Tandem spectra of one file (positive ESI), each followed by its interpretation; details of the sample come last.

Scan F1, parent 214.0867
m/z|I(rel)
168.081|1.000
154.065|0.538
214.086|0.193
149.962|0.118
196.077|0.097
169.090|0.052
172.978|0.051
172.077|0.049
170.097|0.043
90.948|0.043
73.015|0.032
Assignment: Likely formula C13H11NO2 ([M+H]+, ion C13H12NO2+). Confidence 0.72. It comes off at 4.4 min.
Annotated peaks: 154.065 = C11H8N+; 168.081 = C12H10N+; 170.097 = C12H12N+; 172.077 = C11H10NO+; 196.077 = C13H10NO+; 214.086 = precursor

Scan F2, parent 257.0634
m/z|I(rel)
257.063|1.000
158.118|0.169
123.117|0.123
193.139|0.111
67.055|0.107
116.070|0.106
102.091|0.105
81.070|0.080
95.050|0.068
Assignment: The ion is C9H14NaO7+. Another ion of the same compound would help confirm this. It comes off at 5.0 min.

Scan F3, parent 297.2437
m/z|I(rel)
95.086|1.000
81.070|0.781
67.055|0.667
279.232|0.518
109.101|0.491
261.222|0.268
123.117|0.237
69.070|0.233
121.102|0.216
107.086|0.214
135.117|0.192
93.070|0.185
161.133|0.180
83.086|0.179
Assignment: A weak lead: FA 18:1;O2, C18H34O4, [M+H-H2O]+. Confidence 0.55. It comes off at 9.0 min.
Annotated peaks: 67.055 = C5H7+; 69.070 = C5H9+; 81.070 = C6H9+; 83.086 = C6H11+; 93.070 = C7H9+; 95.086 = C7H11+; 107.086 = C8H11+; 109.101 = C8H13+; 121.102 = C9H13+; 123.117 = C9H15+; 135.117 = C10H15+; 161.133 = C12H17+; 261.222 = C18H29O+; 279.232 = C18H31O2+

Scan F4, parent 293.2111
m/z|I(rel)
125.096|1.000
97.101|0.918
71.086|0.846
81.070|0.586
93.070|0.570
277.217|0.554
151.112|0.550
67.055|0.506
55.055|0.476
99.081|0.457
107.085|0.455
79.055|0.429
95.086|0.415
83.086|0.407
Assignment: The ion is C18H29O3+. A better scan would help confirm this. Confidence 0.94. It comes off at 9.0 min.
Annotated peaks: 55.055 = C4H7+; 67.055 = C5H7+; 71.086 = C5H11+; 79.055 = C6H7+; 81.070 = C6H9+; 83.086 = C6H11+; 93.070 = C7H9+; 95.086 = C7H11+; 97.101 = C7H13+; 99.081 = C6H11O+; 107.085 = C8H11+; 125.096 = C8H13O+; 151.112 = C10H15O+

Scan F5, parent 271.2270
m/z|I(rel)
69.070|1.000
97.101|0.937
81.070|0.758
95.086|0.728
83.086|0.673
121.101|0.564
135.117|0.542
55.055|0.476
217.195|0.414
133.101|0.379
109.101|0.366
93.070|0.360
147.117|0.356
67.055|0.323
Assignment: The ion is C16H31O3+. Likely class: Fatty Acyls. Confidence 1.00. It comes off at 9.5 min.
Annotated peaks: 55.055 = C4H7+; 67.055 = C5H7+; 69.070 = C5H9+; 81.070 = C6H9+; 83.086 = C6H11+; 93.070 = C7H9+; 95.086 = C7H11+; 97.101 = C7H13+; 109.101 = C8H13+; 121.101 = C9H13+; 133.101 = C10H13+; 135.117 = C10H15+; 147.117 = C11H15+; 217.195 = C16H25+

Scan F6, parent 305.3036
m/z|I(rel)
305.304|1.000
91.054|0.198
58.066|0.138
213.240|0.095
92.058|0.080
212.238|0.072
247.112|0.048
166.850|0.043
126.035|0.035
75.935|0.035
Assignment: [M]+ of C21H38N: Benzododecinium, CCCCCCCCCCCC[N+](C)(C)Cc1ccccc1, or an isomer much like it. Likely class: Benzene and substituted derivatives. The selected precursor is its M+1 isotope peak. Confidence 0.90. It comes off at 10.4 min.

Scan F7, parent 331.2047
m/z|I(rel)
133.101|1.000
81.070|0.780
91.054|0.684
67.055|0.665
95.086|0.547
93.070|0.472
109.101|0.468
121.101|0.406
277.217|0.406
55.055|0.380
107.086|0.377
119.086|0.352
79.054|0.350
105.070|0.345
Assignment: Low-mass fragments fit 133.101 C10H13+, 121.101 C9H13+, 119.086 C9H11+, 109.101 C8H13+, 107.086 C8H11+, 105.070 C8H9+, 95.086 C7H11+, 93.070 C7H9+, 91.054 C7H7+, 81.070 C6H9+, 79.054 C6H7+, 67.055 C5H7+. Often a marker: 91.054 (benzyl or tropylium); isomers are possible. Ranked ion formulas (unconfirmed): C16H31N2O3S+ (score 0.15, explains 87%). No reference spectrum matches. It comes off at 11.4 min.

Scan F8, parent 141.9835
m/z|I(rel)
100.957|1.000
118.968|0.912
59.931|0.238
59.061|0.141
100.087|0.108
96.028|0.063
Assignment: No confident formula. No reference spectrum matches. It comes off at 14.5 min.

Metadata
Organism or sample type: Bacteroides thetaiotaomicron
Acquired on: Q Exactive
Time: 72 h
Strain: VPI-5482
Medium: PSB
Treatment: Pickles extract
Extract: C18 SPE, methanol-water (1:1)
Method: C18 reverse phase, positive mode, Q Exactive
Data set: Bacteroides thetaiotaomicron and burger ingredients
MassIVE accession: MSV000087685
